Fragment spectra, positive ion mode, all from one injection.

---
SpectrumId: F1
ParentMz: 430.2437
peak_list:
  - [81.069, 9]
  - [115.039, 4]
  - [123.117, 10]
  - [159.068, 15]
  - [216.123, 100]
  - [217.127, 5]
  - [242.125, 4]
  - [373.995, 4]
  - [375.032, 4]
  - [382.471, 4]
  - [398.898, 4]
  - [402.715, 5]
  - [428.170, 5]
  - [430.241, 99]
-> [M+H]+ of C21H35NO8, probably COC(=O)CCC(=O)OCCN1C(C)(C)CC(OC(=O)CCC(=O)OC)CC1(C)C. This scan alone may not settle the call. (p = 0.73). Observed at 138 s.
Peak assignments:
81.069 C6H9+
115.039 C5H7O3+ (piece *C(=O)CCC(=O)OC)
123.117 C9H15+
159.068 C10H9NO+•
216.123 C10H18NO4+
430.241 C21H36NO8+ (precursor)
Structure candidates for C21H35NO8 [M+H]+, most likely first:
0.73 COC(=O)CCC(=O)OCCN1C(C)(C)CC(OC(=O)CCC(=O)OC)CC1(C)C
0.27 something else

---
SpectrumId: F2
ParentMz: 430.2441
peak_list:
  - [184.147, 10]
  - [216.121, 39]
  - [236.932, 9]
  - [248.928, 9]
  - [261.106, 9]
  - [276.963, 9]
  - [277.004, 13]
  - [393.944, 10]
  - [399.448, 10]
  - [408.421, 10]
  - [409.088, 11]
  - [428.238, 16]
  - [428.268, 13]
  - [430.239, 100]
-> The ion is C21H36NO8+. This scan alone may not settle the call. Observed at 139 s.

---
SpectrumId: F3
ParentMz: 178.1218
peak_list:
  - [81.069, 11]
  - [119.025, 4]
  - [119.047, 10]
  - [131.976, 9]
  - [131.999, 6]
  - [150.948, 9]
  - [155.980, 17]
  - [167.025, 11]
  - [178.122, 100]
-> Ion formula probably C11H16NO+. This scan alone may not settle the call. Observed at 141 s.

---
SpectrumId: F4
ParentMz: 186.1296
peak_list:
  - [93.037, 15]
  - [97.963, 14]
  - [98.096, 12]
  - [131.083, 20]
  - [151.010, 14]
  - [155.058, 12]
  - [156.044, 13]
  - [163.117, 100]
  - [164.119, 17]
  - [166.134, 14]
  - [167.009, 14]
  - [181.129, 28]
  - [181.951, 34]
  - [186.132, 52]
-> Not annotated. Observed at 151 s.

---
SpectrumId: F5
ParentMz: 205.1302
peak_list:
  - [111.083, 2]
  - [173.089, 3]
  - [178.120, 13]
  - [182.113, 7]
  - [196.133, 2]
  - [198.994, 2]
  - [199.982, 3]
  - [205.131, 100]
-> The ion is C10H18N2NaO+. This ion alone may not settle the call. Observed at 152 s.

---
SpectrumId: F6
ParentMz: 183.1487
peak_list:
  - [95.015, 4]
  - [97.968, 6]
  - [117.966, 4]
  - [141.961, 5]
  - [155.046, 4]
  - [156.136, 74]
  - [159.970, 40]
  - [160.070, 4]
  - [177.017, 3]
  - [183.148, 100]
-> The ion is C10H19N2O+. This scan alone may not settle the call. Some main peaks are unassigned, so the spectrum may be mixed. Observed at 154 s.

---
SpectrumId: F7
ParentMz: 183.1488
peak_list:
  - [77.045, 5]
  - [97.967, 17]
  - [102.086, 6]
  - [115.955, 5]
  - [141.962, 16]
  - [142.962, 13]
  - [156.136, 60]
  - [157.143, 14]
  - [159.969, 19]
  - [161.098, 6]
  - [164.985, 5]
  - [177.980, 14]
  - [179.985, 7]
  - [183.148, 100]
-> The ion is C10H19N2O+. This scan alone may not settle the call. Some main peaks are unassigned, so the spectrum may be mixed. Observed at 155 s.

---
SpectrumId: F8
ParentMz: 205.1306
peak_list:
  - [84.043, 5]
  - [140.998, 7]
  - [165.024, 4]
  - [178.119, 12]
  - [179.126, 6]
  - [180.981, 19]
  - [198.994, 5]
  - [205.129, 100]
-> The ion is C10H18N2NaO+. This ion alone may not settle the call. Observed at 155 s.

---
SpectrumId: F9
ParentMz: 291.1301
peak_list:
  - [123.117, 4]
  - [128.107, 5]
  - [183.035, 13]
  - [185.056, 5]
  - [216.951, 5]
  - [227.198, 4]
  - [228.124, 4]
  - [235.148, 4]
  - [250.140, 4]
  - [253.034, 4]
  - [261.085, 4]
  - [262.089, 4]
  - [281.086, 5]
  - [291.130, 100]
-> Ion formula probably C20H20P+. Observed at 156 s.

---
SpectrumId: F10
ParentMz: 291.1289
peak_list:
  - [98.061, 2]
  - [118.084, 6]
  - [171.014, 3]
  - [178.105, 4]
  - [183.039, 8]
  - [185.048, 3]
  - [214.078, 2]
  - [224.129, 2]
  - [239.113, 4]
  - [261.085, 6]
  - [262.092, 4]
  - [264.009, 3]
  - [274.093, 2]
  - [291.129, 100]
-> The ion is C20H20P+. This scan alone may not settle the call. Observed at 158 s.

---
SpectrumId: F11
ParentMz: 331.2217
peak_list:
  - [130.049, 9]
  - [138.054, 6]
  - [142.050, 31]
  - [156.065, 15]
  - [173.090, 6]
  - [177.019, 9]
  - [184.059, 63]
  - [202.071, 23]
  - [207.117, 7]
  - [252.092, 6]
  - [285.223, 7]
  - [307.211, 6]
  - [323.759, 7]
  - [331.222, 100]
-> The ion is C16H31N2O5+. This scan alone may not settle the call. Observed at 158 s.

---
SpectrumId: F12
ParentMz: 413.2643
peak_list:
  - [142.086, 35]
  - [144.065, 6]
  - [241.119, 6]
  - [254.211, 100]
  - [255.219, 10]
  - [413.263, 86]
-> Formula candidates: C21H37N2O6+ (68% of fragment height). Observed at 159 s.

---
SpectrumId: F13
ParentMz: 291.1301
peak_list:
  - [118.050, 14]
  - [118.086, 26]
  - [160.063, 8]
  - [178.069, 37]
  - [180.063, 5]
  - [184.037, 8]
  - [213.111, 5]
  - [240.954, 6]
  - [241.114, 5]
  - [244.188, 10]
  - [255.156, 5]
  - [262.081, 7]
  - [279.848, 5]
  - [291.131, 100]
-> The ion is C20H20P+. This scan alone may not settle the call. Observed at 159 s.

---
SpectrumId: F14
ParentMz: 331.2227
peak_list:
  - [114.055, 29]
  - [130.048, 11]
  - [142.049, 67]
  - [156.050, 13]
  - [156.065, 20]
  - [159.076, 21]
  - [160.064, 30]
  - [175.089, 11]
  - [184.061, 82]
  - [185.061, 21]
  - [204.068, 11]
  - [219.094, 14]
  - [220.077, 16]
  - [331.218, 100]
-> Unknown. Observed at 160 s.

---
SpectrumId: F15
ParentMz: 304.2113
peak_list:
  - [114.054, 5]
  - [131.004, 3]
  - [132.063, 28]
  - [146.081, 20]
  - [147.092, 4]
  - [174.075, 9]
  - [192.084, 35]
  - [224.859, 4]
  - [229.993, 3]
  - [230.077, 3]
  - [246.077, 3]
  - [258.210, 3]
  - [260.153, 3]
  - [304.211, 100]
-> Unassigned. Observed at 161 s.

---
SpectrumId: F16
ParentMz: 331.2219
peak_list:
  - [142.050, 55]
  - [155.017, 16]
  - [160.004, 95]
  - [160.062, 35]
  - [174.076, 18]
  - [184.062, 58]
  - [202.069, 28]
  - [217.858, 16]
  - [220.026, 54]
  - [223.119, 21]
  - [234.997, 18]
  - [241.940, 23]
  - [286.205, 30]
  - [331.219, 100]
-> The ion is C16H31N2O5+. This scan alone may not settle the call. Some main peaks are unassigned, so the spectrum may be mixed. Observed at 161 s.

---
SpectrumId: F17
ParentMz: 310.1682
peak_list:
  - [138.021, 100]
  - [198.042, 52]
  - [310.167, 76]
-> Formula candidates: C13H28NO5S+ (57% of fragment height); C16H25ClN3O+ (62% of fragment height). Observed at 162 s.

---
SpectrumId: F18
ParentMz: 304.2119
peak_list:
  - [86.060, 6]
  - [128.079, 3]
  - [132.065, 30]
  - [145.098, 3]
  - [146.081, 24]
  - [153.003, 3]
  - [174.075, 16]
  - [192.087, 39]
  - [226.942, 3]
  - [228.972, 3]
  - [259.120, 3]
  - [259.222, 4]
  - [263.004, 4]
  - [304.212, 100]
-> Unassigned. Observed at 162 s.

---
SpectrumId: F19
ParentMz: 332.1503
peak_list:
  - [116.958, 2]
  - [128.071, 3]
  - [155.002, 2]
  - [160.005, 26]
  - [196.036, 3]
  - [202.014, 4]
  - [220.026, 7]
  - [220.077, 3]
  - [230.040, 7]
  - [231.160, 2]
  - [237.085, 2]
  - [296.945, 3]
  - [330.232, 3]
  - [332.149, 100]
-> No confident match or formula. Observed at 163 s.

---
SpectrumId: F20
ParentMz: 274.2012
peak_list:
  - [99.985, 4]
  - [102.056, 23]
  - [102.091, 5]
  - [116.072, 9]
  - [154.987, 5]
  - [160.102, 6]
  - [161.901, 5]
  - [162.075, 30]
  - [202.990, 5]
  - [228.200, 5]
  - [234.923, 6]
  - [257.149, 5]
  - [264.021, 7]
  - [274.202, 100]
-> Ion C14H28NO4+, likely [M+H]+ of C14H27NO4; structure open. Observed at 163 s.

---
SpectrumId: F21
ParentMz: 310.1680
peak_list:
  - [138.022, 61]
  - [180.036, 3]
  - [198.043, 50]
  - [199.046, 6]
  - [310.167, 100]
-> Formula candidates: C13H28NO5S+ (43% of fragment height). Observed at 164 s.

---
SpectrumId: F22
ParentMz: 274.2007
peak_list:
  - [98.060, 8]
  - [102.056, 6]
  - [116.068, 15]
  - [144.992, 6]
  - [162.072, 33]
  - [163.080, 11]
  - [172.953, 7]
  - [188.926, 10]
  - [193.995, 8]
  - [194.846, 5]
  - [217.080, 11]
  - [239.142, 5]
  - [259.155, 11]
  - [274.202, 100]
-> Ion C14H28NO4+, likely [M+H]+ of C14H27NO4; structure open. Observed at 164 s.

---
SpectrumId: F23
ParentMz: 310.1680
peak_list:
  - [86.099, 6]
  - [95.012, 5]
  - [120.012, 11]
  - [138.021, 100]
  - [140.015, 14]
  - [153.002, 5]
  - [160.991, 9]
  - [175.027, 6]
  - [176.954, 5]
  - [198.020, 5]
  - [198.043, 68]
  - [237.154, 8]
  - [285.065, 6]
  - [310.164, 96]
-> Formula candidates: C13H28NO5S+ (43% of fragment height). Observed at 165 s.

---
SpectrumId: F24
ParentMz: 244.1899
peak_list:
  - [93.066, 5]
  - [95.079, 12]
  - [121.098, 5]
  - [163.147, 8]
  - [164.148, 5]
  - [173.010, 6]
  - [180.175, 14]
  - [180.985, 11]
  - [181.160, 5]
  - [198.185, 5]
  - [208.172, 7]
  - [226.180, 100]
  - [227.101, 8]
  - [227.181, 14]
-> Ion C13H26NO3+, likely [M+H]+ of C13H25NO3; structure open. This scan alone may not settle the call. (p = 0.80). Observed at 167 s.
Peak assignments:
163.147 C12H19+ (CH7NO3 lost)
180.175 C12H22N+ (CH2O2 + H2O lost)
198.185 C12H24NO+ (CH2O2 lost)
226.180 C13H24NO2+ (H2O lost)
Structure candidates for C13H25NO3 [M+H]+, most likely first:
0.13 N-Undecanoylglycine, CCCCCCCCCCC(=O)NCC(=O)O
0.87 something else

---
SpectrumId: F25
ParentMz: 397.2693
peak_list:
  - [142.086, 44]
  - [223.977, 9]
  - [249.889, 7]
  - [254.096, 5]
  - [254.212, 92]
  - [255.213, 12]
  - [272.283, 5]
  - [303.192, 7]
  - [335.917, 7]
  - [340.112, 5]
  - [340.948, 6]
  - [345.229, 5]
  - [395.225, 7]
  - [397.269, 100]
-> Ion formula probably C21H37N2O5+. (p = 0.57). Observed at 170 s.
Peak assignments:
142.086 C7H12NO2+
254.212 C15H28NO2+
303.192 C14H27N2O5+ (C7H10 lost)
397.269 C21H37N2O5+ (precursor)

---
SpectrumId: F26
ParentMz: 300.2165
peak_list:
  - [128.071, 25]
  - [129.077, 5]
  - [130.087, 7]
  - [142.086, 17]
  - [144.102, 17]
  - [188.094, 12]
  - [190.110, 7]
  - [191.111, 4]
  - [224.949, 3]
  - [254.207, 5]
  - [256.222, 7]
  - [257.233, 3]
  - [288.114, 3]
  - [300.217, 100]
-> Ion formula probably C16H30NO4+. This scan alone may not settle the call. (p = 0.86). Observed at 171 s.
Peak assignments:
128.071 C6H10NO2+
142.086 C7H12NO2+
144.102 C7H14NO2+
300.217 C16H30NO4+ (precursor)
Structure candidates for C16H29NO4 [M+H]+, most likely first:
0.05 4-(2-ethylhexoxy)-4-oxo-2-pyrrolidin-1-ylbutanoic acid, CCCCC(CC)COC(=O)CC(C(=O)O)N1CCCC1
0.03 4-octan-3-yloxy-4-oxo-3-pyrrolidin-1-ylbutanoic acid, CCCCCC(CC)OC(=O)C(CC(=O)O)N1CCCC1
0.03 ditert-butyl 2-pyrrolidin-1-ylbutanedioate, CC(C)(C)OC(=O)CC(C(=O)OC(C)(C)C)N1CCCC1
0.89 something else

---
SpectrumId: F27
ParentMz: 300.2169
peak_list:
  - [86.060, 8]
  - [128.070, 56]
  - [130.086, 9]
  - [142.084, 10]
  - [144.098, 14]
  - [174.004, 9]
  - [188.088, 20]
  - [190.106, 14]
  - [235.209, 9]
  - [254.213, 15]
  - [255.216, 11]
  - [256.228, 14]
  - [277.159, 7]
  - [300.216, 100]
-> Ion C16H30NO4+, likely [M+H]+ of C16H29NO4; structure open. Observed at 173 s.

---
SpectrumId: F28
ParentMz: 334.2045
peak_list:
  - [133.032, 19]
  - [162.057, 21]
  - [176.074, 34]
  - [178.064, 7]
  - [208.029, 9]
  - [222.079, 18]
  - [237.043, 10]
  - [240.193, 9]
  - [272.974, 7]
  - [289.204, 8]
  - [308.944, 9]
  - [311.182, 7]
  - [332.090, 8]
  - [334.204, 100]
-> The ion is C16H32NO4S+. This scan alone may not settle the call. Observed at 173 s.

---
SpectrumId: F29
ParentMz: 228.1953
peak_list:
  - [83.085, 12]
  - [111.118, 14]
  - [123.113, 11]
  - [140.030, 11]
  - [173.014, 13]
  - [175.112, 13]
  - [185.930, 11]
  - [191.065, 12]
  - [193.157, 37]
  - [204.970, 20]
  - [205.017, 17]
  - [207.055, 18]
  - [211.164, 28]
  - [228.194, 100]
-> The ion is C13H26NO2+. Some main peaks are unassigned, so the spectrum may be mixed. Observed at 181 s.

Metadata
Sample origin: Mus musculus
MS platform: maXis
Health: autism spectrum disorder model
Project: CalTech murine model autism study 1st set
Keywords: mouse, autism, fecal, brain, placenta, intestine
